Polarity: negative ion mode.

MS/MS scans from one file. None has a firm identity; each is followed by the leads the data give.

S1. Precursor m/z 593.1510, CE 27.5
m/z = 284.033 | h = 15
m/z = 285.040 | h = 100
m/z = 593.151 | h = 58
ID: [M-H]- of C27H30O15; a weak lead is Veronicastroside, CC1OC(OC2C(Oc3cc(O)c4c(=O)cc(-c5ccc(O)c(O)c5)oc4c3)OC(CO)C(O)C2O)C(O)C(O)C1O or something close to it. Estimated probability 0.59.
Possible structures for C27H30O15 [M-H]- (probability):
0.59 Veronicastroside, CC1OC(OC2C(Oc3cc(O)c4c(=O)cc(-c5ccc(O)c(O)c5)oc4c3)OC(CO)C(O)C2O)C(O)C(O)C1O
0.41 something else
Fragment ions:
284.033 = C15H8O6-•
285.040 = C15H9O6-
593.151 = C27H29O15- (precursor)

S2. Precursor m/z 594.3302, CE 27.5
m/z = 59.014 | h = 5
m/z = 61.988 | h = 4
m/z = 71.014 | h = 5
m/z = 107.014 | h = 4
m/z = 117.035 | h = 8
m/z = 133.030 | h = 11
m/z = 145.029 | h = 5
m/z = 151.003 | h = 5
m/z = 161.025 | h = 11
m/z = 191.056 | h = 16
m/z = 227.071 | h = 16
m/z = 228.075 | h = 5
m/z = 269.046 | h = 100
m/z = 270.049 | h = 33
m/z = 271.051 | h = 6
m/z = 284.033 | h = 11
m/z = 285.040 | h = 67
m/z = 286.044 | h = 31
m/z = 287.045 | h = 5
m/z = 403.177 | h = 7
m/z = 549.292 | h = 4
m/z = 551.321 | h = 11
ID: Fragments with one fitting formula: 71.014 C3H3O2-, 59.014 C2H3O2-. No formula scored well. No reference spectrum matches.

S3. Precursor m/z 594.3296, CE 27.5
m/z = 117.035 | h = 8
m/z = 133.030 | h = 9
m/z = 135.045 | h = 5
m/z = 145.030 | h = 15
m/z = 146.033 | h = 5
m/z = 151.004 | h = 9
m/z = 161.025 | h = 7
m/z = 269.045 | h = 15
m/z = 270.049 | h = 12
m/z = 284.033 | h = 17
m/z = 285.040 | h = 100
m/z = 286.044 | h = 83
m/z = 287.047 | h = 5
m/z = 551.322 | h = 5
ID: No formula scored well. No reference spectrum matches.
